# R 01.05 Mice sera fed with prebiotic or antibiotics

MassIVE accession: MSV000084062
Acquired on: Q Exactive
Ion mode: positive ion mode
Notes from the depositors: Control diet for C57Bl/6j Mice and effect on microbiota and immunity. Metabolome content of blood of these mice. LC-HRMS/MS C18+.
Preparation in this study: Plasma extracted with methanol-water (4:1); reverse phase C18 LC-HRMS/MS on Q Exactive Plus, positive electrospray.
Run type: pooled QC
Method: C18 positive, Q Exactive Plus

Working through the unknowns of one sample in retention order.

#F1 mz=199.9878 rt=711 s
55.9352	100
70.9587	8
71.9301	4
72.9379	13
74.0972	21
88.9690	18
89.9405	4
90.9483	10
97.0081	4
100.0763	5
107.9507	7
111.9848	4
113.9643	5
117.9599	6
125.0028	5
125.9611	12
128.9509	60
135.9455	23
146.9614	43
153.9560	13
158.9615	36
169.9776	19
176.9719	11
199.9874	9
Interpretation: Likely inorganic or metal-containing ion. Confidence 0.80.

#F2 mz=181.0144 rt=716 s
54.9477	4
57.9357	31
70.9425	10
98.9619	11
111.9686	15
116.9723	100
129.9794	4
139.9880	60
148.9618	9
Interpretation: Likely inorganic or metal-containing ion. Confidence 0.80.

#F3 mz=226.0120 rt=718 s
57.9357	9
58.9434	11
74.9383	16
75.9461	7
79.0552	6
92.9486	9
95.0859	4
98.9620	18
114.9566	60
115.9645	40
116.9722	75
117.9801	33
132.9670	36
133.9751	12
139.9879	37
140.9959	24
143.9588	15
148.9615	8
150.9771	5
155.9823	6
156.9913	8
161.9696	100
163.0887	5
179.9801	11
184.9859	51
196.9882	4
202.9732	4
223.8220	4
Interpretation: Likely inorganic or metal-containing ion. Confidence 0.80.

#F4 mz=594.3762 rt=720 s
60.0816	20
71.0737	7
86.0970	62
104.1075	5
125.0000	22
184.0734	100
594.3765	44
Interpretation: Probably PC 21:1;O, C29H57NO9P, as [M]+. Confidence 0.85.

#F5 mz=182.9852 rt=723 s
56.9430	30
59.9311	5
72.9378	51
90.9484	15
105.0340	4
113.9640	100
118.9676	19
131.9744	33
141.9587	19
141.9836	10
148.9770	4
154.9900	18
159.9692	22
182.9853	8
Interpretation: Likely inorganic or metal-containing ion. Confidence 0.80.

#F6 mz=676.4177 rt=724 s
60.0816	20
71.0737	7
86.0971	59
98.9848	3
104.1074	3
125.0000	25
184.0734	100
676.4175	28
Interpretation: A weak lead: PC 26:3;O2, C34H62NO10P, [M+H]+. Confidence 0.67.

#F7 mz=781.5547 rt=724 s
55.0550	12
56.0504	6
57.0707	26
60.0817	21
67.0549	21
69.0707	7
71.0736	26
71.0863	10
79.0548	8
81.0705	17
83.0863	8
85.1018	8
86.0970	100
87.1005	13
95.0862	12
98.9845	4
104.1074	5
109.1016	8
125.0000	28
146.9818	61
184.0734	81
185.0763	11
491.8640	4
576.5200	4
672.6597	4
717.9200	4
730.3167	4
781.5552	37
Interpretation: Probably PC 34:2, C42H80NO8P, as [M+Na]+. The selected precursor is its M+1 isotope peak. Confidence 0.71.

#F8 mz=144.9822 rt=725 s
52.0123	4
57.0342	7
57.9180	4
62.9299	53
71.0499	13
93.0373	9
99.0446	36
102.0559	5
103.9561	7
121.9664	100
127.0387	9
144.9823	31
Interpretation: Likely inorganic or metal-containing ion. This scan alone may not settle the call. Confidence 0.78.

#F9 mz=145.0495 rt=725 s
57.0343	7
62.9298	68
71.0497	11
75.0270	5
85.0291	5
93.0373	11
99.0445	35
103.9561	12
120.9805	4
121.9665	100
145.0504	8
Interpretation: Mass differences fit CH2O2 to 99.0445, C2H2O3 to 71.0497. Ion formula C6H9O4+; adduct and structure open. Some main peaks are unassigned, so the spectrum may be mixed.

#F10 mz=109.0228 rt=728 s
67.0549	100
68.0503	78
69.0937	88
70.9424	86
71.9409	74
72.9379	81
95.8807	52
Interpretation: Likely inorganic or metal-containing ion. This scan alone may not settle the call. Confidence 0.78.

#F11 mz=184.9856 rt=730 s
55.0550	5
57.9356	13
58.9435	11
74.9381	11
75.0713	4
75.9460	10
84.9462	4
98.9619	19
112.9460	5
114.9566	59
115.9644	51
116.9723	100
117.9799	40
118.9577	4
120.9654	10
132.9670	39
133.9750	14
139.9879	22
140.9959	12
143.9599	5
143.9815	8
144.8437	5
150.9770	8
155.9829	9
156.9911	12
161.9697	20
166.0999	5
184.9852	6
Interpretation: Likely inorganic or metal-containing ion. Confidence 0.80.

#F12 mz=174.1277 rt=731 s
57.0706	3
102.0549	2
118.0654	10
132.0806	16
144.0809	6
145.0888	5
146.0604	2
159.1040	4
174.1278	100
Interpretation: Mass differences fit C3H6 to 132.0806, C4H8 to 118.0654. [M+H]+ of C12H15N, probably 2,2,4-Trimethyl-1,2-dihydroquinoline, CC1=CC(C)(C)Nc2ccccc21. Confidence 0.82.
Ranked candidates for C12H15N [M+H]+: 0.82 2,2,4-Trimethyl-1,2-dihydroquinoline, CC1=CC(C)(C)Nc2ccccc21; 0.18 none of these

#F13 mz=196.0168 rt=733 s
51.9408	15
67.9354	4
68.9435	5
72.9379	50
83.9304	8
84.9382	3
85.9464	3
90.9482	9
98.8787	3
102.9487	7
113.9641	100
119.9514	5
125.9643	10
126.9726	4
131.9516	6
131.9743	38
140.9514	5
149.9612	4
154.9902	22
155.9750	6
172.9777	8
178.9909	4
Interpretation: Likely inorganic or metal-containing ion. Confidence 0.80.

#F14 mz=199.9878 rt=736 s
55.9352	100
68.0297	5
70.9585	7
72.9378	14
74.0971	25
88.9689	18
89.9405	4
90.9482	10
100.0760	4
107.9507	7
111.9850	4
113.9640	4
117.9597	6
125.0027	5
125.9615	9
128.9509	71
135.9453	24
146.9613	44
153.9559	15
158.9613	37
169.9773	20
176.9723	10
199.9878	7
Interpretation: Likely inorganic or metal-containing ion. Confidence 0.80.

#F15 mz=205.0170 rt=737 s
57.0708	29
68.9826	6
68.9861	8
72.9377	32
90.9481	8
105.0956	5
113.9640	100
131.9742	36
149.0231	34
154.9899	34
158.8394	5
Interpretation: Likely inorganic or metal-containing ion. Confidence 0.80.

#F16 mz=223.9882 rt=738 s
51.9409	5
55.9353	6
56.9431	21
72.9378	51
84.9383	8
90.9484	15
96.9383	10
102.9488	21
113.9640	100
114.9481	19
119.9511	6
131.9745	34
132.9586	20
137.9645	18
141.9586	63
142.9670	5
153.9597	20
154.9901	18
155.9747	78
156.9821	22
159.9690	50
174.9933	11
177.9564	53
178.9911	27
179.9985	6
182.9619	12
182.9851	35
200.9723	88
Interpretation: Likely inorganic or metal-containing ion. Confidence 0.80.

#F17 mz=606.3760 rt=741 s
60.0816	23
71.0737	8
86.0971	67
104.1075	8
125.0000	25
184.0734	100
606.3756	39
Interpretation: A weak lead: PC 22:2;O, C30H56NO9P, [M+H]+. Confidence 0.56.

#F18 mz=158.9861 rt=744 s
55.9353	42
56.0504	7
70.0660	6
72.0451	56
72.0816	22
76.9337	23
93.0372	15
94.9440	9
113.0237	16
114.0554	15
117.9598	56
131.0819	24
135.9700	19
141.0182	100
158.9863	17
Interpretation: Unknown.

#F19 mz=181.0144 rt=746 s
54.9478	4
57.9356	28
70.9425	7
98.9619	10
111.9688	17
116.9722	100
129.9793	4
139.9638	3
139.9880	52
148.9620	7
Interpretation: Likely inorganic or metal-containing ion. Confidence 0.80.
